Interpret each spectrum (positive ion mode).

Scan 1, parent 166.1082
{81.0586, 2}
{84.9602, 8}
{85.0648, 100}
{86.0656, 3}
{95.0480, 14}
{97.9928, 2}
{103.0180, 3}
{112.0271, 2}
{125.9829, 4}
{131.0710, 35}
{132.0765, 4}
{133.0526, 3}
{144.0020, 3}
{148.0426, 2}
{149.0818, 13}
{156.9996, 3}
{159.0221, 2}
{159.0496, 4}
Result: Likely formula C6H12O4 ([M+NH4]+, ion C6H16NO4+). This scan alone may not settle the call. Retention 52 s.
Annotated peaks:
149.0818 = C6H13O4+ (NH3 lost)
131.0710 = C6H11O3+ (H2O + NH3 lost)
85.0648 = C5H9O+ (CH7NO3 lost)
Ranked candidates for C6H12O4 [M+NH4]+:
25% Pantoic acid, CC(C)(CO)C(O)C(=O)O
10% 2,3-Dihydroxy-3-methylpentanoic acid, CCC(C)(O)C(O)C(=O)O
65% other

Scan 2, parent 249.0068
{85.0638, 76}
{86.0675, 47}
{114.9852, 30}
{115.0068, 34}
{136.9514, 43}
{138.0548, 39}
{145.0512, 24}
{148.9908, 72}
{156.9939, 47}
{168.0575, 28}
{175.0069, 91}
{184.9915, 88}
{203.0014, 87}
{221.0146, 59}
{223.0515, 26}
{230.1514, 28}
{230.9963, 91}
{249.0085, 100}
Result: Precursor loses H2O to 230.9963, CH2O2 to 203.0014, C2H2O3 to 175.0069. Small ions: 145.0512 C7H5N4+. Retention 53 s.

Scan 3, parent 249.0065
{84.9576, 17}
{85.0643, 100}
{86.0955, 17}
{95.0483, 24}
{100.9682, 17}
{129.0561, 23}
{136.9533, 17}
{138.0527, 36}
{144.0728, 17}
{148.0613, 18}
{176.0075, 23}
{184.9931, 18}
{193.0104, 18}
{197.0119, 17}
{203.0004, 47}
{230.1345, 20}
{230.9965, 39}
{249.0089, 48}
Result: Precursor loses H2O to 230.9965, CH2O2 to 203.0004. Retention 50 s.

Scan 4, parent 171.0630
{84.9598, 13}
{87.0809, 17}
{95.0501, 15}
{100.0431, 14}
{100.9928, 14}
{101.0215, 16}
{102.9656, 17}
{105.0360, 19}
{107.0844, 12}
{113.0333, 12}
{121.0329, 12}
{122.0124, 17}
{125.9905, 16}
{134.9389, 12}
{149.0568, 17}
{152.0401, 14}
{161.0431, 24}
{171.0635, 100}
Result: Ion formula C6H12NaO4+; adduct and structure open. This ion alone may not settle the call. Much of the strong signal is not assigned to this ion. Retention 49 s.

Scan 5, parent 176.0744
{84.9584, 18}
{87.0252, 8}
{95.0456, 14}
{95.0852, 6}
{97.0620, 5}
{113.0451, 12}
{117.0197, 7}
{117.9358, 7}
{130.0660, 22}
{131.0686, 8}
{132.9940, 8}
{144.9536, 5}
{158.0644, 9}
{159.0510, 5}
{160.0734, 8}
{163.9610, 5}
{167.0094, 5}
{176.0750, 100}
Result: Ion formula C7H14NO2S+; adduct and structure open. This scan alone may not settle the call. Retention 50 s.

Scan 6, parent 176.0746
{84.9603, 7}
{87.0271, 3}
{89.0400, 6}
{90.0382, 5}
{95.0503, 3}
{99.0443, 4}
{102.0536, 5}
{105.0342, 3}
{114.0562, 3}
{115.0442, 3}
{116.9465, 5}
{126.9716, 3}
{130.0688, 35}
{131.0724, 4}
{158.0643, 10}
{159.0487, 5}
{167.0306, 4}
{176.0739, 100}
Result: Likely formula C7H13NO2S ([M+H]+, ion C7H14NO2S+). Class: Carboxylic acids and derivatives. Retention 53 s.
Annotated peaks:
176.0739 = C7H14NO2S+ precursor
158.0643 = C7H12NOS+ (H2O lost)
130.0688 = C6H12NS+ (CH2O2 lost)
99.0443 = C5H7O2+ (C2H7NS lost)
87.0271 = C4H7S+ (C3H7NO2 lost)

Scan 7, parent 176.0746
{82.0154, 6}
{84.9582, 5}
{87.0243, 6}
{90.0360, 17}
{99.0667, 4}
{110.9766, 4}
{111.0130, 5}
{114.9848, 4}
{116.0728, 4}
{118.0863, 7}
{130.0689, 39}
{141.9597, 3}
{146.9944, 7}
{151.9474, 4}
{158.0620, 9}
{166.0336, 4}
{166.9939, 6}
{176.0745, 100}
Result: Likely formula C7H13NO2S ([M+H]+, ion C7H14NO2S+). Retention 49 s.

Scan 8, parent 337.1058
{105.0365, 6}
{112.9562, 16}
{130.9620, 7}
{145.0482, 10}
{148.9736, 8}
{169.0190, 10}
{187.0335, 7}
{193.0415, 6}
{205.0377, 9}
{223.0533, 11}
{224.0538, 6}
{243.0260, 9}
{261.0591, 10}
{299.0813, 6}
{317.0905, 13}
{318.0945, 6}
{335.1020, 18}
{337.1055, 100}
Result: Tentative composition C18H18NaO5+. This ion alone may not settle the call. Retention 54 s.

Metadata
Source: Homo sapiens
MS platform: maXis
Study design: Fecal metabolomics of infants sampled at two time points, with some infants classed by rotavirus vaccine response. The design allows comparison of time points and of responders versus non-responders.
Recent antibiotic use: <1 month
Material: stool
Clinical group: rotavirus vaccine responder
Extract: ethanol extraction
Study: CMI - UVA Fecal Metabolomics 10.11.2018
Accession: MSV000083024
